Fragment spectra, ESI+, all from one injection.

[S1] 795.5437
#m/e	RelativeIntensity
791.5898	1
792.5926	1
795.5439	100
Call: Best ion formula, uncertain: C39H80NaO14+. This ion alone may not settle the call. It comes off at 4.8 min.

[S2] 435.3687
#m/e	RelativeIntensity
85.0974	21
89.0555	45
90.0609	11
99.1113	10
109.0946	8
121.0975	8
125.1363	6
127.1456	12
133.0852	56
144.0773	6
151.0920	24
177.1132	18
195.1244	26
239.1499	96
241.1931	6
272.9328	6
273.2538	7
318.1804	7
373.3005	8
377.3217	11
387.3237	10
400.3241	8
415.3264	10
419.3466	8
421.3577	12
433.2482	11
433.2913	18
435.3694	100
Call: C24H51O6+; most likely C24H50O6 as [M+H]+. No structure assigned. It comes off at 5.1 min.

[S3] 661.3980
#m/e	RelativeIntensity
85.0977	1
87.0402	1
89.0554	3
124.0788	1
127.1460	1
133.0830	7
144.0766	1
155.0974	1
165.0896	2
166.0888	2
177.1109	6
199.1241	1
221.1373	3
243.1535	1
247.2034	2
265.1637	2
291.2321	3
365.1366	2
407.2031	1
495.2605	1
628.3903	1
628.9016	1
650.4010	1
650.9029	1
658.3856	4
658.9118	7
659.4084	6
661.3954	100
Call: Best ion formula, uncertain: C30H61O15+. It comes off at 4.6 min.

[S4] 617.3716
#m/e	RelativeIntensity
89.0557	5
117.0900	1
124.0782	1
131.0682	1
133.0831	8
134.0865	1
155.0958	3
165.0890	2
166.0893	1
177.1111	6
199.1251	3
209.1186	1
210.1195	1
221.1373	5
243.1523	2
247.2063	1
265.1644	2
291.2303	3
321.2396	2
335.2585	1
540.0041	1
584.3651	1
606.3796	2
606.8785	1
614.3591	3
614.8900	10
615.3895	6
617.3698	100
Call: Best ion formula, uncertain: C28H57O14+. This scan alone may not settle the call. It comes off at 4.6 min.

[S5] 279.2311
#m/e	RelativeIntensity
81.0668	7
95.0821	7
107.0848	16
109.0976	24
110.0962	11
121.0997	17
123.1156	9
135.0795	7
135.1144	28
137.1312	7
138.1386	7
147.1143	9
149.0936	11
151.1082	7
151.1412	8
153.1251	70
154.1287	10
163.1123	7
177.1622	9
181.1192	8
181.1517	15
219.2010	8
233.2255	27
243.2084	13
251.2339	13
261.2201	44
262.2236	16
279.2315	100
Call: Tentatively the lipid FA 18:2;O (C18H32O3, [M+H-H2O]+). It comes off at 4.8 min.
Peaks: 261.2201 C18H29O+ (H2O lost); 251.2339 C17H31O+ (CO lost); 243.2084 C18H27+ (2 H2O lost); 233.2255 C17H29+ (CH2O2 lost); 177.1622 C13H21+; 163.1123 C11H15O+; 153.1251 C10H17O+; 137.1312 C10H17+; 135.0795 C9H11O+; 123.1156 C9H15+; 121.0997 C9H13+; 107.0848 C8H11+

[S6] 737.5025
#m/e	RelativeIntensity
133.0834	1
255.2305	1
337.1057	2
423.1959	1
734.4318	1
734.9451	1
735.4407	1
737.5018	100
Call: Best ion formula, uncertain: C36H74NaO13+. This scan alone may not settle the call. It comes off at 4.7 min.

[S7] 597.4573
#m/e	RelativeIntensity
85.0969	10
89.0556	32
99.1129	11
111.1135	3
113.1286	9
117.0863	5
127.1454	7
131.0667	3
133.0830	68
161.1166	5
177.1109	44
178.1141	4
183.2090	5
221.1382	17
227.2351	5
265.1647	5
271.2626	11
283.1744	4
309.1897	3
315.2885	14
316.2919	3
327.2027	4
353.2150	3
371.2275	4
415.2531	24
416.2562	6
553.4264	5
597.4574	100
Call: C31H65O10+; most likely C31H64O10 as [M+H]+. No structure assigned. It comes off at 4.9 min.

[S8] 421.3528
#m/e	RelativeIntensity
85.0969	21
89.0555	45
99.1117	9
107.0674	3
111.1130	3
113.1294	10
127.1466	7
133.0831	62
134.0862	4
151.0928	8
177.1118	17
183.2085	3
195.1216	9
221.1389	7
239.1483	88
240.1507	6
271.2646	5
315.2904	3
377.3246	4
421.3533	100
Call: Composition C23H49O6+; not identified further. This scan alone may not settle the call. It comes off at 4.9 min.

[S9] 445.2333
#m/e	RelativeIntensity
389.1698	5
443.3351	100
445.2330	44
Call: Composition C20H39NaO7P+; not identified further. This ion alone may not settle the call. Some main peaks are unassigned, so the spectrum may be mixed. It comes off at 4.9 min.

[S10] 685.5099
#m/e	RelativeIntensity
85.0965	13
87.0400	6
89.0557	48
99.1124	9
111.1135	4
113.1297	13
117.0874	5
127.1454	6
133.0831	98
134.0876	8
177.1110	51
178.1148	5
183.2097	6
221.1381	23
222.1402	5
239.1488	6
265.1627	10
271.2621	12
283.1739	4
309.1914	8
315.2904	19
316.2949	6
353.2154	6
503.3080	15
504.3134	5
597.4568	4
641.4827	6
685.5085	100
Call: Composition C35H73O12+; not identified further. It comes off at 4.8 min.

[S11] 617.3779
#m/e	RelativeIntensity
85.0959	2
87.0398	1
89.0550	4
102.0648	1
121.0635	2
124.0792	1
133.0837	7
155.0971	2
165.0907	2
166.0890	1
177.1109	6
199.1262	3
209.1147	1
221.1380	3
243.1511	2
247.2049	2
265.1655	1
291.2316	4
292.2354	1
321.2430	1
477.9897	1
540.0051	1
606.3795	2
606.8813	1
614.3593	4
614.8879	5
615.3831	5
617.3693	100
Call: Best ion formula, uncertain: C28H57O14+. This scan alone may not settle the call. It comes off at 4.6 min.

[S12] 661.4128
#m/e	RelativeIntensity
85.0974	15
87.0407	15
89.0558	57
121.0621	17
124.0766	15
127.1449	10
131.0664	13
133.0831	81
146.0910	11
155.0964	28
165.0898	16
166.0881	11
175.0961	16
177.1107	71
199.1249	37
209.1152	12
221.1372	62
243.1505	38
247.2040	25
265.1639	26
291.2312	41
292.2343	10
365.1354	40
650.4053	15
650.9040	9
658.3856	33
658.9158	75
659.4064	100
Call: Small ions: 124.0766 C7H10NO+. It comes off at 4.6 min.

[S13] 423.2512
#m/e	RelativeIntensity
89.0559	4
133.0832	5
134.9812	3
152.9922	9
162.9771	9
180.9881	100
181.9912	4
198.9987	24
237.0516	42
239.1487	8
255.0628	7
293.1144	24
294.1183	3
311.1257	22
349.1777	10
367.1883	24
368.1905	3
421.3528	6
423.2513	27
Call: [M+H]+ of C20H39O7P, probably dibutyl 2-dibutoxyphosphorylbutanedioate, CCCCOC(=O)CC(C(=O)OCCCC)P(=O)(OCCCC)OCCCC. It comes off at 5.0 min.
Ranked candidates for C20H39O7P [M+H]+: dibutyl 2-dibutoxyphosphorylbutanedioate, CCCCOC(=O)CC(C(=O)OCCCC)P(=O)(OCCCC)OCCCC: 0.76; not listed: 0.24
Peaks: 423.2513 C20H40O7P+ (precursor); 367.1883 C16H32O7P+ (C4H8 lost); 349.1777 C16H30O6P+ (C4H10O lost); 311.1257 C12H24O7P+; 293.1144 C12H22O6P+; 255.0628 C8H16O7P+; 237.0516 C8H14O6P+; 198.9987 C4H8O7P+; 180.9881 C4H6O6P+; 162.9771 C4H4O5P+

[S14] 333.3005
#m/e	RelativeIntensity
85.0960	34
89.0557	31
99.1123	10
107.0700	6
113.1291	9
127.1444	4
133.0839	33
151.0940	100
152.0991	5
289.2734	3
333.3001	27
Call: Best ion formula, uncertain: C19H41O4+. This scan alone may not settle the call. Some main peaks are unassigned, so the spectrum may be mixed. It comes off at 4.9 min.

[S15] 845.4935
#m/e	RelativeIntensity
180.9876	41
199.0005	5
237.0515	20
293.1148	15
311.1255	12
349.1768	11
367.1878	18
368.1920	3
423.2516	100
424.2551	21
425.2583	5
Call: Best ion formula, uncertain: C40H79O14P2+. It comes off at 4.9 min.
Peaks: 180.9876 C4H6O6P+

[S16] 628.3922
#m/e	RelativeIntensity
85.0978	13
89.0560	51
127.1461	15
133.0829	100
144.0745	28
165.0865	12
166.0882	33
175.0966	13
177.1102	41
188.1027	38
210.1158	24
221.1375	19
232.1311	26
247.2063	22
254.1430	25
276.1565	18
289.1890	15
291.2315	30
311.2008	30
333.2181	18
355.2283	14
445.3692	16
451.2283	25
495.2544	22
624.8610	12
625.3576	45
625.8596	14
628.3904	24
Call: Small ions: 144.0745 C5H10N3O2+, 127.1461 C9H19+. It comes off at 4.6 min.

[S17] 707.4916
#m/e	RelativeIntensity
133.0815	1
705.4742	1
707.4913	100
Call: Best ion formula, uncertain: C35H72NaO12+. This ion alone may not settle the call. It comes off at 4.8 min.

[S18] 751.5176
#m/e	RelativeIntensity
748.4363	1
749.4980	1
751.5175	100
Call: Composition C37H76NaO13+; not identified further. This ion alone may not settle the call. It comes off at 4.8 min.

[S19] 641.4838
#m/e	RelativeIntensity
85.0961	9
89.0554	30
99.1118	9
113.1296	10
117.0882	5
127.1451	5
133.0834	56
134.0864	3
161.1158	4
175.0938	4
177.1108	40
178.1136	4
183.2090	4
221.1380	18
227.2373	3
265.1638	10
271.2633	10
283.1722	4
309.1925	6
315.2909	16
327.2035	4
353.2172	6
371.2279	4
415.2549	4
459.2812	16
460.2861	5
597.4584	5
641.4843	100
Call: Composition C33H69O11+; not identified further. Class: Organooxygen compounds. It comes off at 4.8 min.
Peaks: 641.4843 C33H69O11+ (precursor); 597.4584 C31H65O10+ (C2H4O lost); 459.2812 C20H43O11+; 415.2549 C18H39O10+; 371.2279 C16H35O9+; 353.2172 C16H33O8+; 315.2909 C19H39O3+; 309.1925 C14H29O7+; 283.1722 C12H27O7+; 271.2633 C17H35O2+; 265.1638 C12H25O6+; 227.2373 C15H31O+; 221.1380 C10H21O5+; 183.2090 C13H27+; 177.1108 C8H17O4+; 175.0938 C8H15O4+; 161.1158 C8H17O3+

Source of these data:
Sample origin: Homo sapiens
Instrument: maXis
Run details: material: skin; clinical group: healthy
Project: DrugMetabolism
